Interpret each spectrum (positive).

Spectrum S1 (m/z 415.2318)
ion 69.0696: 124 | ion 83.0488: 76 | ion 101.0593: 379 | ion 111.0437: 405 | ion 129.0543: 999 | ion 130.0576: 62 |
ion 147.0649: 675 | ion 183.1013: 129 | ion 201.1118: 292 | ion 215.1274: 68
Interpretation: Likely formula C21H34O8 ([M+H]+, ion C21H35O8+). RT 1040 s.
Peaks: m/z 69.0696 C5H9+ | m/z 83.0488 C5H7O+ | m/z 101.0593 C5H9O2+ | m/z 111.0437 C6H7O2+ | m/z 129.0543 C6H9O3+ | m/z 147.0649 C6H11O4+ | m/z 183.1013 C10H15O3+ | m/z 201.1118 C10H17O4+ | m/z 215.1274 C11H19O4+

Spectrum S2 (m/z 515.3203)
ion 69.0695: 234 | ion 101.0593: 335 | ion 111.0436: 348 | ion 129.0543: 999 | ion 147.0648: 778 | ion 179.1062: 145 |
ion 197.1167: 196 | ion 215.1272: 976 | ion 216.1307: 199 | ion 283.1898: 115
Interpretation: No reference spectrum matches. Formula candidates: C27H47O9+ (81% of fragment height). Top candidate: [M+H]+ of C27H46O9. Under C27H47O9+: fragments: 283.1898 C16H27O4+, 215.1272 C11H19O4+, 197.1167 C11H17O3+, 179.1062 C11H15O2+, 147.0648 C6H11O4+, 129.0543 C6H9O3+, 111.0436 C6H7O2+, 101.0593 C5H9O2+, 69.0695 C5H9+. RT 1041 s.

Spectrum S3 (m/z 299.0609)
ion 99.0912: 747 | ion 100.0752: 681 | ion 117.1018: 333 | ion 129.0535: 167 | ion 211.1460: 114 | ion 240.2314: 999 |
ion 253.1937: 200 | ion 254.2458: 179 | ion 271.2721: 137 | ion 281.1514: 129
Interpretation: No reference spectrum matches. No confident formula. RT 1045 s.

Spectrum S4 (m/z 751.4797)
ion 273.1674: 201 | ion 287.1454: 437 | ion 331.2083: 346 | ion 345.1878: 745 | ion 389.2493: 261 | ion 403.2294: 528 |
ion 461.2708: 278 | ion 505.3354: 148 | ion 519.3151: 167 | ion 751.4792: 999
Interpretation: Likely formula C36H72O14 ([M+Na]+, ion C36H72NaO14+). This ion alone may not settle the call. RT 1046 s.
Peaks: m/z 273.1674 C12H26NaO5+ | m/z 287.1454 C12H24NaO6+ | m/z 331.2083 C15H32NaO6+ | m/z 345.1878 C15H30NaO7+ | m/z 389.2493 C18H38NaO7+ | m/z 403.2294 C18H36NaO8+ | m/z 461.2708 C21H42NaO9+ | m/z 505.3354 C26H49O9+ | m/z 751.4792 C36H72NaO14+ precursor

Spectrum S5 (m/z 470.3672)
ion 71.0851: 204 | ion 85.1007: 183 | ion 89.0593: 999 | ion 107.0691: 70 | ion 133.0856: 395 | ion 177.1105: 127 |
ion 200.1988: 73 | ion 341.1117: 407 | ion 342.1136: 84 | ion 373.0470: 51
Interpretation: [M+NH4]+ of C23H48O8; a weak lead is CCCCCCCCCOCCOCCOCCOCCOCCOCCOCCO or something close to it. Likely class: Organooxygen compounds. A better scan would help confirm this. RT 1056 s.
Peaks: m/z 71.0851 C5H11+ | m/z 85.1007 C6H13+ | m/z 89.0593 C4H9O2+ | m/z 107.0691 C4H11O3+ | m/z 133.0856 C6H13O3+
Structure candidates for C23H48O8 [M+NH4]+, most likely first: CCCCCCCCCOCCOCCOCCOCCOCCOCCOCCO 0.37 | CCC(C)CCCCCOCCOCCOCCOCCOCCOCCOCCO (in silico) 0.03 | CC(C)CCCCCCOCCOCCOCCOCCOCCOCCOCCO (in silico) 0.03 | other 0.57

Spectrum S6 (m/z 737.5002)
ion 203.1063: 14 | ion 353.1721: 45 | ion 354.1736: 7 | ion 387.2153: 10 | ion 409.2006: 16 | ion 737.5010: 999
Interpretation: Likely PPG (12), CC(O)COC(C)COC(C)COC(C)COC(C)COC(C)COC(C)COC(C)COC(C)COC(C)COC(C)COC(C)CO (C36H74O13, [M+Na]+). This ion alone may not settle the call. RT 1058 s.
Peaks: m/z 203.1063 C13H15O2+ | m/z 387.2153 C23H31O5+ | m/z 737.5010 C36H74NaO13+ precursor

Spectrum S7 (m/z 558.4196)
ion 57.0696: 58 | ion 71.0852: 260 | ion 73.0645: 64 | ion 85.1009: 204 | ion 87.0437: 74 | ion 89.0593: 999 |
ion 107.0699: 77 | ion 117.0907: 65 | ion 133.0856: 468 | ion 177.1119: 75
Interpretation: Tentatively CCCCCCCCCOCCOCCOCCOCCOCCOCCOCCOCCOCCO (C27H56O10, [M+NH4]+). Likely class: Organooxygen compounds. RT 1060 s.
Peaks: m/z 57.0696 C4H9+ | m/z 71.0852 C5H11+ | m/z 73.0645 C4H9O+ | m/z 85.1009 C6H13+ | m/z 87.0437 C4H7O2+ | m/z 89.0593 C4H9O2+ | m/z 107.0699 C4H11O3+ | m/z 117.0907 C6H13O2+ | m/z 133.0856 C6H13O3+ | m/z 177.1119 C8H17O4+
Structure candidates for C27H56O10 [M+NH4]+, most likely first: CCCCCCCCCOCCOCCOCCOCCOCCOCCOCCOCCOCCO 0.55 | other 0.45

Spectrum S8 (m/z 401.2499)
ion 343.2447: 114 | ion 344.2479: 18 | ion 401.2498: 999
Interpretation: Tentative composition C19H38NaO7+. RT 1063 s.
Peaks: m/z 343.2447 C17H36NaO5+ | m/z 401.2498 C19H38NaO7+ precursor

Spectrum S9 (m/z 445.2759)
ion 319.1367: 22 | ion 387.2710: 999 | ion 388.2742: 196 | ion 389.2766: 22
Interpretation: Tentative composition C21H42NaO8+. RT 1064 s.
Peaks: m/z 387.2710 C19H40NaO6+

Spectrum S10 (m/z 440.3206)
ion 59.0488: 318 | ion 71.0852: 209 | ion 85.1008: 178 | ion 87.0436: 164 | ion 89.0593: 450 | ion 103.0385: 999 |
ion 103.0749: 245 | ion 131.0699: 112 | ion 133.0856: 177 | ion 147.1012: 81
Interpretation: Likely CCCCCCCCCOCCOCCOCCOCCOCCOCC(=O)O (C21H42O8, [M+NH4]+). Likely class: Carboxylic acids and derivatives. RT 1065 s.
Peaks: m/z 59.0488 C3H7O+ | m/z 71.0852 C5H11+ | m/z 85.1008 C6H13+ | m/z 87.0436 C4H7O2+ | m/z 89.0593 C4H9O2+ | m/z 103.0385 C4H7O3+ | m/z 103.0749 C5H11O2+ | m/z 131.0699 C6H11O3+ | m/z 133.0856 C6H13O3+ | m/z 147.1012 C7H15O3+
Structure candidates for C21H42O8 [M+NH4]+, most likely first: CCCCCCCCCOCCOCCOCCOCCOCCOCC(=O)O 0.75 | other 0.25

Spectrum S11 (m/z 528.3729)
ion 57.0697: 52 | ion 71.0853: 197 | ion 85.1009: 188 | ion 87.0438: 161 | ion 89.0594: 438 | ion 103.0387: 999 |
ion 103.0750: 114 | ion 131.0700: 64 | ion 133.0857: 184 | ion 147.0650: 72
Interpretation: Tentatively CCCCCCCCCOCCOCCOCCOCCOCCOCCOCCOCC(=O)O (C25H50O10, [M+NH4]+). RT 1068 s.
Peaks: m/z 57.0697 C4H9+ | m/z 71.0853 C5H11+ | m/z 85.1009 C6H13+ | m/z 87.0438 C4H7O2+ | m/z 89.0594 C4H9O2+ | m/z 103.0387 C4H7O3+ | m/z 103.0750 C5H11O2+ | m/z 131.0700 C6H11O3+ | m/z 133.0857 C6H13O3+ | m/z 147.0650 C6H11O4+
Structure candidates for C25H50O10 [M+NH4]+, most likely first: CCCCCCCCCOCCOCCOCCOCCOCCOCCOCCOCC(=O)O 0.69 | other 0.31

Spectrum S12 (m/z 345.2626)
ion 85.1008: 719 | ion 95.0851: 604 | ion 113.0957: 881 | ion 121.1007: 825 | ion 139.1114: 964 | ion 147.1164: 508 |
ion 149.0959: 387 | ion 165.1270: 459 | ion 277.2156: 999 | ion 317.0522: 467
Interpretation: Likely formula C19H36O5 ([M+H]+, ion C19H37O5+). RT 1072 s.
Peaks: m/z 85.1008 C6H13+ | m/z 95.0851 C7H11+ | m/z 113.0957 C7H13O+ | m/z 121.1007 C9H13+ | m/z 139.1114 C9H15O+ | m/z 147.1164 C11H15+ | m/z 149.0959 C10H13O+ | m/z 165.1270 C11H17O+ | m/z 277.2156 C18H29O2+

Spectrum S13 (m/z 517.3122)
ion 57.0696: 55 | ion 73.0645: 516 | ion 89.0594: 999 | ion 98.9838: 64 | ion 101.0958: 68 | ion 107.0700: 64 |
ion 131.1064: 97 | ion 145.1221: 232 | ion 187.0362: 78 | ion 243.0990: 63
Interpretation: Tentative composition C23H50O10P+. RT 1074 s.
Peaks: m/z 57.0696 C4H9+ | m/z 73.0645 C4H9O+ | m/z 89.0594 C4H9O2+ | m/z 98.9838 H4O4P+ | m/z 101.0958 C6H13O+ | m/z 107.0700 C4H11O3+ | m/z 131.1064 C7H15O2+ | m/z 145.1221 C8H17O2+ | m/z 187.0362 C4H12O6P+ | m/z 243.0990 C8H20O6P+

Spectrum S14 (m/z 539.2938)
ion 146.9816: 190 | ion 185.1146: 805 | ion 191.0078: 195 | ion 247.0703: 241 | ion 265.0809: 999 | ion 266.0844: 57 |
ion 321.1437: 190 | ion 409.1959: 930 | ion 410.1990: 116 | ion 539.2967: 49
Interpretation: Tentative composition C23H49NaO10P+. RT 1075 s.
Peaks: m/z 146.9816 C2H5NaO4P+ | m/z 185.1146 C8H18NaO3+ | m/z 191.0078 C4H9NaO5P+ | m/z 247.0703 C8H17NaO5P+ | m/z 265.0809 C8H19NaO6P+ | m/z 321.1437 C12H27NaO6P+ | m/z 409.1959 C16H35NaO8P+ | m/z 539.2967 C23H49NaO10P+ precursor

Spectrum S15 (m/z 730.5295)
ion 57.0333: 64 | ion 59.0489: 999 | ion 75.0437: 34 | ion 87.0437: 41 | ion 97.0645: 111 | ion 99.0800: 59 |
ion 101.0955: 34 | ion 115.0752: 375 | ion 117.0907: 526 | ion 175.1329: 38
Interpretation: Tentative composition C36H76NO13+. RT 1076 s.
Peaks: m/z 57.0333 C3H5O+ | m/z 59.0489 C3H7O+ | m/z 87.0437 C4H7O2+ | m/z 97.0645 C6H9O+ | m/z 99.0800 C6H11O+ | m/z 115.0752 C6H11O2+ | m/z 117.0907 C6H13O2+
Structure candidates for C36H72O13 [M+NH4]+, most likely first: CC(O)COC(C)COC(C)COC(C)COC(C)COC(C)COC(C)COC(C)COC(C)COC(C)COC(C)COCC1CO1 (in silico) 0.12 | other 0.88

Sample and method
MS platform: Q Exactive
Run type: blank
Project: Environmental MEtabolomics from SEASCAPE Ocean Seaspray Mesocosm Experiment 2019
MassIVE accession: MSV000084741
